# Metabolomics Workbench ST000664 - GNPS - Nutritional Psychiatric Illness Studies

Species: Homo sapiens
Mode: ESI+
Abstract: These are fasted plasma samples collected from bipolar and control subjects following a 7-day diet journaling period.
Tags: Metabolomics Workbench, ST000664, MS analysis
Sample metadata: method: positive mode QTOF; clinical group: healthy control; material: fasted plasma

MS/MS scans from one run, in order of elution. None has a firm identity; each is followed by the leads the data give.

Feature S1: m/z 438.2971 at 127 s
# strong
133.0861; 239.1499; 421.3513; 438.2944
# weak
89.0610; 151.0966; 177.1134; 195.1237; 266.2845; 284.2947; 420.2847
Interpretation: Ion formula probably C21H45NO6P+.

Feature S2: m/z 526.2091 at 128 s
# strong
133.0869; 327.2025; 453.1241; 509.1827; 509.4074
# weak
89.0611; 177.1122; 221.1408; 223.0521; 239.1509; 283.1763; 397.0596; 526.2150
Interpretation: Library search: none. Tentative formulas, best first: C25H36NO9S+ 0.26. Neutral losses: NH3 to 509.1827. By mass alone: 89.0611 C4H9O2+.

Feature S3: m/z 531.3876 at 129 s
# strong
119.0863 [C9H11+]; 531.3871 [precursor]
# weak
91.0552; 133.0650 [C9H9O+]; 235.1489; 243.1008; 261.1122; 263.1297; 279.1246; 307.1185; 397.2029; 411.1803; 472.2911
Interpretation: Ion formula probably C27H56NaO8+. Another ion of the same compound would help confirm this.

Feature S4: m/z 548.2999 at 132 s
# strong
119.0863 [C9H11+]; 263.1285 [C15H19O4+]; 397.2008 [C24H29O5+]; 531.2726 [C33H39O6+ loss of NH3]; 548.2997 [precursor]
# weak
133.0653 [C9H9O+]; 135.0807; 235.1477 [C18H19+]; 243.1022; 307.1182 [C16H19O6+]; 411.1801 [C24H27O6+]; 529.5770
Interpretation: Ion C33H42NO6+, likely [M+NH4]+ of C33H38O6; structure open.

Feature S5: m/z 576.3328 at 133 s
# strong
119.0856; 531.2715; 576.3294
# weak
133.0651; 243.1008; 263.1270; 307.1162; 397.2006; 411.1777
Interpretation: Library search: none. Tentative formulas, best first: C35H46NO6+ 0.10. By mass alone: 119.0856 C9H11+.

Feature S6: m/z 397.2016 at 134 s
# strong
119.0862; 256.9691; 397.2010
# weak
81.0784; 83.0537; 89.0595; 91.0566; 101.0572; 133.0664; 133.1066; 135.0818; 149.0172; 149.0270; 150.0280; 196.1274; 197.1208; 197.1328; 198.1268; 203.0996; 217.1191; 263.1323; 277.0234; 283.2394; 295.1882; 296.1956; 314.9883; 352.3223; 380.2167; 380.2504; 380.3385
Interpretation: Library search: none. No formula scored well. By mass alone: 135.0818 C9H11O+, 119.0862 C9H11+.

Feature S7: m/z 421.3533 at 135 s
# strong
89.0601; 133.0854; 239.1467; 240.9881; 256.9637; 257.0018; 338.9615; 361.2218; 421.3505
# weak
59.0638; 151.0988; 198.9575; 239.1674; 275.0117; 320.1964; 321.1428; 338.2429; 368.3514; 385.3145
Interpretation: Ion formula probably C23H49O6+. A better scan would help confirm this.

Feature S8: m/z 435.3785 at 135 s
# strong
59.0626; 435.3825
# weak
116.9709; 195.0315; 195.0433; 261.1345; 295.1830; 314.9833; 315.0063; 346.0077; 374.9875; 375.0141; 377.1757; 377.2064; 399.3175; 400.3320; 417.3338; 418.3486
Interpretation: Composition C23H51N2O5+; not identified further. Another ion of the same compound would help confirm this.

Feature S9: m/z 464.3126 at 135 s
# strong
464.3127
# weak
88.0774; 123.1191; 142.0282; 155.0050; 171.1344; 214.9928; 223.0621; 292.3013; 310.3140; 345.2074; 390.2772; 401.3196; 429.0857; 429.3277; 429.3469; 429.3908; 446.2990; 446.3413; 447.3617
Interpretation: Composition C23H47NO6P+; not identified further. A better scan would help confirm this.

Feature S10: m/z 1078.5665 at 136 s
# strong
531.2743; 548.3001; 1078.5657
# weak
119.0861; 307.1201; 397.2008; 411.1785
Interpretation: Ion formula probably C66H80NO12+. Another ion of the same compound would help confirm this. Some main peaks are unassigned, so the spectrum may be mixed.

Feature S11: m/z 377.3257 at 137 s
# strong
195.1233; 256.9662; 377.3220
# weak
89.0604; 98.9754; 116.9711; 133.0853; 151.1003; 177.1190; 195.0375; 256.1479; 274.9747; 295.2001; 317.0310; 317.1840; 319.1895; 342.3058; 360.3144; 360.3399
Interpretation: Ion formula probably C21H45O5+.

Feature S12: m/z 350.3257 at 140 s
# strong
89.0606; 151.0966 [C6H15O4+]; 333.2990 [C19H41O4+ loss of NH3]; 350.3271 [precursor]
# weak
133.0860
Interpretation: [M+NH4]+ of C19H40O4; a weak lead is 2-[2-(2-tridecoxyethoxy)ethoxy]ethanol, CCCCCCCCCCCCCOCCOCCOCCO or something close to it.
Possible structures for C19H40O4 [M+NH4]+ (probability): 2-[2-(2-tridecoxyethoxy)ethoxy]ethanol, CCCCCCCCCCCCCOCCOCCOCCO: 51%; not listed: 49%

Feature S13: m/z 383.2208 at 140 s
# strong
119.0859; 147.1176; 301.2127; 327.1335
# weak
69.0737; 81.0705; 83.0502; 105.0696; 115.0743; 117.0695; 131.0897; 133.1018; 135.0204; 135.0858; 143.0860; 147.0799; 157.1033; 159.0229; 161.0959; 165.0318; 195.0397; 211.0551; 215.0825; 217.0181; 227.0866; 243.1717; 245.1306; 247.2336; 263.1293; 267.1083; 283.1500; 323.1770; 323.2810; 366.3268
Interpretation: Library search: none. No formula scored well. By mass alone: 147.1176 C11H15+, 133.1018 C10H13+, 119.0859 C9H11+, 83.0502 C5H7O+, 81.0705 C6H9+.

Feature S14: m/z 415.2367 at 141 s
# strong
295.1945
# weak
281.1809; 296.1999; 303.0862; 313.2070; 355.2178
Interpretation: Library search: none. Tentative formulas, best first: C19H35N4O4S+ 0.12. Neutral losses: C2H4O2 to 355.2178.

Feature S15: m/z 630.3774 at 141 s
# strong
630.3788 [precursor]
# weak
83.0886; 89.0618; 90.0692; 91.0598; 100.1132 [C6H14N+]; 119.0859 [C9H11+]; 133.0682; 133.0860 [C6H13O3+]; 134.0905; 177.1116 [C8H17O4+]; 178.1107; 178.1268; 179.1184; 223.1475; 235.1527; 237.0850; 263.1350 [C9H19N4O5+]; 281.2643; 397.2030 [C13H29N6O8+]; 411.1845 [C13H27N6O9+]; 415.2576 [C19H35N4O6+]; 416.2546 [C18H34N5O6+]; 417.2536 [C15H37N4O9+]; 417.2966; 465.2190; 465.2316 [C17H33N6O9+]; 531.2716; 531.3244; 546.3658; 548.3656 [C25H50N5O8+ loss of C3H2N2O]; 570.3141; 613.3998; 613.4791; 613.5140; 628.3649
Interpretation: Ion formula probably C28H52N7O9+. The call may need more than this one scan.

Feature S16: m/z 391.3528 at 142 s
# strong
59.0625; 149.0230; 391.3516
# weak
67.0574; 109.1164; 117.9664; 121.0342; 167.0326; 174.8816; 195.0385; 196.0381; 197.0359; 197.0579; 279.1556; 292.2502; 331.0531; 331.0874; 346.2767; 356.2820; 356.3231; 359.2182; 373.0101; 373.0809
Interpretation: Composition C21H47N2O4+; not identified further. Another ion of the same compound would help confirm this.
